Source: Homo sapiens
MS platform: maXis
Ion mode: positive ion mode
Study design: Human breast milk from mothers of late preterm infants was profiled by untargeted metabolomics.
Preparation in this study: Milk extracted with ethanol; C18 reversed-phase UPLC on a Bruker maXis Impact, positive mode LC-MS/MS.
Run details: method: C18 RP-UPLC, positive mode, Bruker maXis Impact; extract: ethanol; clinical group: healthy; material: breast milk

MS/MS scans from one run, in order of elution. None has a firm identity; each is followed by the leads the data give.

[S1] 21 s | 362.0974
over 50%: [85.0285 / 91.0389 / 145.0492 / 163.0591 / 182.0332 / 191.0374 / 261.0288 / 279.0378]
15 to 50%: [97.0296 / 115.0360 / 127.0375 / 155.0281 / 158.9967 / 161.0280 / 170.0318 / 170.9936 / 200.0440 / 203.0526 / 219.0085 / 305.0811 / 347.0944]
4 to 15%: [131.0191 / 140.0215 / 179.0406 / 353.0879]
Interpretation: Mass differences fit C6H10O5 to 200.0440, C6H12O6 to 182.0332. Fragments with one fitting formula: 91.0389 C3H7O3+, 85.0285 C4H5O2+.

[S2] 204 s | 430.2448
over 50%: [216.1229 [C10H18NO4+]]
15 to 50%: [123.1167 [C9H15+] / 159.0649 [C7H11O4+ (piece *CCOC(=O)CCC(=O)OC)]]
4 to 15%: [102.0891 / 115.0398 [C5H7O3+ (piece *C(=O)CCC(=O)OC)] / 217.1280 / 242.1391 [C12H20NO4+] / 430.2443 [precursor]]
up to 4%: [84.0827 / 176.0896]
Interpretation: Likely COC(=O)CCC(=O)OCCN1C(C)(C)CC(OC(=O)CCC(=O)OC)CC1(C)C (C21H35NO8, [M+H]+). Class: Carboxylic acids and derivatives. (p = 0.78).
Candidates for C21H35NO8 [M+H]+, with the chance of each: 0.78 COC(=O)CCC(=O)OCCN1C(C)(C)CC(OC(=O)CCC(=O)OC)CC1(C)C; 0.22 not listed

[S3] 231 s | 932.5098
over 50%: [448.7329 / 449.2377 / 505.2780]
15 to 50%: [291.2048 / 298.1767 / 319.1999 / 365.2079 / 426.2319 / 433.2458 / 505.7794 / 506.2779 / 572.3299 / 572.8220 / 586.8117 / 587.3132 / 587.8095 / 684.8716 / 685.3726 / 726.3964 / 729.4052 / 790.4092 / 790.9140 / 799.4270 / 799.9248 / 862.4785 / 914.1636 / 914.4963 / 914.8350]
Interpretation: Mass differences fit H2O to 914.4963.

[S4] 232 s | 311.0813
over 50%: [156.0767 [C6H10N3O2+ (piece *Nc1cc(OC)nc(OC)n1)]]
15 to 50%: [92.0489 [C6H6N+ (piece *c1ccc(N)cc1)] / 108.0443 [C6H6NO+] / 156.0113 [C6H6NO2S+ (piece *S(=O)(=O)c1ccc(N)cc1)] / 311.0807 [precursor]]
4 to 15%: [127.0506 [C5H7N2O2+] / 141.0532 / 154.0613 [C6H8N3O2+ (piece *Nc1cc(OC)nc(OC)n1)] / 155.0688 / 157.0799 / 173.0586 / 218.0244 / 245.1022 [C12H13N4O2+ (loss of H2O2S)]]
up to 4%: [109.0466 / 110.0603 / 125.0577 / 157.0137 / 230.0793]
Interpretation: Likely Sulfadimethoxine, COc1cc(NS(=O)(=O)c2ccc(N)cc2)nc(OC)n1 (C12H14N4O4S, [M+H]+). Class: Benzene and substituted derivatives. (p = 0.79).
Candidates for C12H14N4O4S [M+H]+, with the chance of each: 0.79 Sulfadimethoxine, COc1cc(NS(=O)(=O)c2ccc(N)cc2)nc(OC)n1; 0.09 sulphamoprine, COc1cc(OC)nc(NS(=O)(=O)c2ccc(N)cc2)n1; 0.05 Sulfadoxine, COc1ncnc(NS(=O)(=O)c2ccc(N)cc2)c1OC; 0.07 not listed

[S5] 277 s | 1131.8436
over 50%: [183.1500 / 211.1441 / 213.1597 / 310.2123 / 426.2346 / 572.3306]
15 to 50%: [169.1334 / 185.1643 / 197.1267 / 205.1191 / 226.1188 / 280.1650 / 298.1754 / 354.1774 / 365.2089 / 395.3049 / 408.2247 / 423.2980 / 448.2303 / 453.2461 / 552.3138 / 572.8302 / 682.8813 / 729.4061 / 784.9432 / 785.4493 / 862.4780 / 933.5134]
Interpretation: Fragments with one fitting formula: 169.1334 C9H17N2O+.

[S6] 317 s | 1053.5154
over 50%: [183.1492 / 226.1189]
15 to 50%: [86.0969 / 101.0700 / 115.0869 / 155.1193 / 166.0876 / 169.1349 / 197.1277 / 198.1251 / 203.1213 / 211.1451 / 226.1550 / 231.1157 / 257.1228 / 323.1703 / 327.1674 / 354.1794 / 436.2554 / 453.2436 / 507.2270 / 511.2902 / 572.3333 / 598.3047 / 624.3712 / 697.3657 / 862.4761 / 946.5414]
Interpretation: Fragments with one fitting formula: 115.0869 C5H11N2O+, 86.0969 C5H12N+. Possible markers: 86.0969 (leucine or isoleucine immonium).

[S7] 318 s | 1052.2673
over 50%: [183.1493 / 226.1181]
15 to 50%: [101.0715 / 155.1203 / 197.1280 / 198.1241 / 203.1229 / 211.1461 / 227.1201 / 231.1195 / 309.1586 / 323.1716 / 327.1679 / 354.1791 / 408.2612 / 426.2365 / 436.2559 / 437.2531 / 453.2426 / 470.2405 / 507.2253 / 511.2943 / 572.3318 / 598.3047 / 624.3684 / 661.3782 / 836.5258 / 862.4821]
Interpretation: Not annotated.

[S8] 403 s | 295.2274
over 50%: [151.1119 [C10H15O+] / 179.1433 [C12H19O+]]
15 to 50%: [79.0551 [C6H7+] / 81.0695 [C6H9+] / 91.0550 [C7H7+] / 93.0699 [C7H9+] / 95.0862 [C7H11+] / 97.0650 [C6H9O+] / 105.0697 [C8H9+] / 107.0494 [C7H7O+] / 107.0851 [C8H11+] / 109.1007 [C8H13+] / 119.0858 [C9H11+] / 121.1021 / 133.1009 [C10H13+] / 135.1157 / 137.0968 [C9H13O+] / 141.0894 / 147.1172 [C11H15+] / 149.1314 / 153.1269 [C10H17O+] / 161.1333 [C12H17+] / 163.1115 [C11H15O+] / 277.2167 [C18H29O2+ (loss of H2O)]]
4 to 15%: [83.0490 [C5H7O+] / 95.0491 [C6H7O+] / 99.0806 [C6H11O+] / 105.0447]
Interpretation: C18H31O3+; most likely C18H30O3 as [M+H]+. No structure assigned. (p = 0.82)

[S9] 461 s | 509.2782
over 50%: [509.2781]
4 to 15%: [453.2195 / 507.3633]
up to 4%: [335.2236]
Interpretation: The ion is C29H43NaO4P+. Another ion of the same compound would help confirm this.

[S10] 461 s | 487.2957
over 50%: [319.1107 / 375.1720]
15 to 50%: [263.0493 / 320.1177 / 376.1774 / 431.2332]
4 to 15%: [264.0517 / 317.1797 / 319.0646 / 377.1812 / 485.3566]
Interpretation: [M+H]+ of C29H43O4P; best candidate, uncertain: CC(C)(C)c1cc2c(c(C(C)(C)C)c1)OP(=O)(O)Oc1c(cc(C(C)(C)C)cc1C(C)(C)C)C2.

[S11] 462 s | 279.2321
over 50%: [81.0707 [C6H9+] / 95.0859 [C7H11+] / 109.1018 [C8H13+]]
15 to 50%: [67.0542 [C5H7+] / 79.0547 [C6H7+] / 123.1161 [C9H15+]]
4 to 15%: [83.0891 / 91.0545 [C7H7+] / 93.0690 [C7H9+] / 96.0876 / 107.0854 [C8H11+] / 110.1040 / 119.0860 [C9H11+] / 121.1022 / 131.0853 [C10H11+] / 133.1004 [C10H13+] / 135.1157 / 136.1169 / 137.1337 / 145.1007 [C11H13+] / 149.0936 / 149.1319 [C11H17+] / 151.1100 / 161.1323 [C12H17+] / 173.1310 / 177.1648 / 279.2311 [precursor]]
Interpretation: Probably FA 18:3, C18H30O2, as [M+H]+. (p = 0.81)

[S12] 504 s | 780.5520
over 50%: [146.9816 [C2H5NaO4P+] / 597.4856 / 721.4782 [C39H71NaO8P+ (loss of C3H9N)] / 780.5510 [precursor]]
15 to 50%: [575.5043 [C37H67O4+] / 598.4876 / 722.4824]
4 to 15%: [86.0970 [C5H12N+] / 184.0731 / 576.5068 / 599.4915 / 723.4851]
up to 4%: [147.9857 / 164.9925 [C2H7NaO5P+] / 239.2372 / 263.2397 / 441.2383 [C21H39NaO6P+] / 465.2372 [C23H39NaO6P+] / 502.3261 / 524.3069 / 577.5130 / 579.5350 / 598.5560 / 601.5164 / 724.4850 / 725.5093]
Interpretation: Tentatively the lipid PC 34:2 (C42H80NO8P, [M+Na]+). (p = 0.61)

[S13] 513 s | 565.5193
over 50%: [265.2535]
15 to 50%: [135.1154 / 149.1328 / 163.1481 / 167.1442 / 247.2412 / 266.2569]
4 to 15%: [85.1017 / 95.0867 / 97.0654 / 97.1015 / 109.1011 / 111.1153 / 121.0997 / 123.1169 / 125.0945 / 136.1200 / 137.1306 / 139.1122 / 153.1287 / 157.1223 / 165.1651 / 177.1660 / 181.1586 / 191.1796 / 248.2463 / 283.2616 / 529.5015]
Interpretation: The ion is C36H69O4+.

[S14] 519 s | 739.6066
over 50%: [381.2986 / 603.5374]
15 to 50%: [184.0749 / 382.3015]
4 to 15%: [185.0765 / 341.3105 / 383.3049 / 599.5075 / 601.5199 [C39H69O4+]]
up to 4%: [135.1189 / 164.0058 / 263.2375 / 600.5071 / 602.5212]
Interpretation: Best ion formula, uncertain: C42H84NaO8+. The call may need more than this one scan. (p = 0.66)

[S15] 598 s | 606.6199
over 50%: [266.2835 [C18H36N+]]
15 to 50%: [267.2846 / 340.3573 [C22H46NO+] / 588.6111]
4 to 15%: [284.2975 / 341.3674 / 589.6048 / 604.4525 / 606.6162 [precursor]]
Interpretation: C40H80NO2+; most likely C40H79NO2 as [M+H]+. No structure assigned. A better scan would help confirm this. (p = 0.78).
Candidates for C40H79NO2 [M+H]+, with the chance of each: 0.25 N-[(E,2S,3R)-3-hydroxyoctadec-4-en-2-yl]docosanamide, CCCCCCCCCCCCCC=CC(O)C(C)NC(=O)CCCCCCCCCCCCCCCCCCCCC; 0.75 not listed

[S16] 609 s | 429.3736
over 50%: [165.0912 [C10H13O2+]]
15 to 50%: [163.1121 [C11H15O+] / 177.0914 [C11H13O2+] / 191.1063 [C12H15O2+] / 205.1232 / 429.3728 [precursor]]
4 to 15%: [137.0954 [C9H13O+] / 149.0955 [C10H13O+] / 166.0936 / 175.1118 [C12H15O+] / 177.1272 [C12H17O+] / 219.1386 [C14H19O2+] / 233.1548]
up to 4%: [121.0994 / 145.1021 / 151.0739 / 164.1148 / 173.1322 / 178.0944 / 179.1085 / 189.1289 / 190.0973 / 201.1241 / 204.1144 / 206.1248 / 247.1679 / 303.2297 / 411.3636]
Interpretation: C29H49O2+; most likely C29H48O2 as [M+H]+. No structure assigned. Class: Prenol lipids. (p = 0.72).
Candidates for C29H48O2 [M+H]+, with the chance of each: 0.30 C=C(C)CCCC(C)CCCC(C)CCCC1(C)CCc2c(C)c(O)c(C)c(C)c2O1; 0.03 C=C(C)C(CCC(C)CCCC(C)C)CCC1(C)CCc2c(C)c(O)c(C)c(C)c2O1; 0.67 not listed

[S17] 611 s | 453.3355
over 50%: [187.0364 [C9H8NaO3+]]
15 to 50%: [188.0418]
4 to 15%: [205.0440 / 228.0659 / 453.3318 [precursor]]
Interpretation: Best ion formula, uncertain: C28H46NaO3+. (p = 0.58).
Candidates for C28H46O3 [M+Na]+, with the chance of each: 0.11 Cc1c(O)cc2c(c1C=O)OC(C)(CCCC(C)CCCC(C)CCCC(C)C)CC2; 0.10 Cc1cc(O)c(C=O)c2c1OC(C)(CCCC(C)CCCC(C)CCCC(C)C)CC2; 0.06 CC(=O)c1c(O)ccc2c1OC(C)(CCCC(C)CCCC(C)CCCC(C)C)CC2; 0.04 CC(=O)c1cc2c(cc1O)OC(C)(CCCC(C)CCCC(C)CCCC(C)C)CC2; 0.69 not listed

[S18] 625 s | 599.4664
over 50%: [317.2101 [C20H29O3+] / 599.4653 [precursor]]
4 to 15%: [318.2129]
up to 4%: [299.2021 / 319.2149 / 499.3739 [C30H52NaO4+]]
Interpretation: C36H64NaO5+; most likely C36H64O5 as [M+Na]+. No structure assigned. Class: Fatty Acyls. (p = 0.74)

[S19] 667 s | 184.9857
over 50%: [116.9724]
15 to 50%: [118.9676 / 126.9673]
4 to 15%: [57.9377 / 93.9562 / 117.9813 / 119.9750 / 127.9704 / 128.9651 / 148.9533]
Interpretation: Reads as inorganic or metal-containing ion. (p = 0.80)
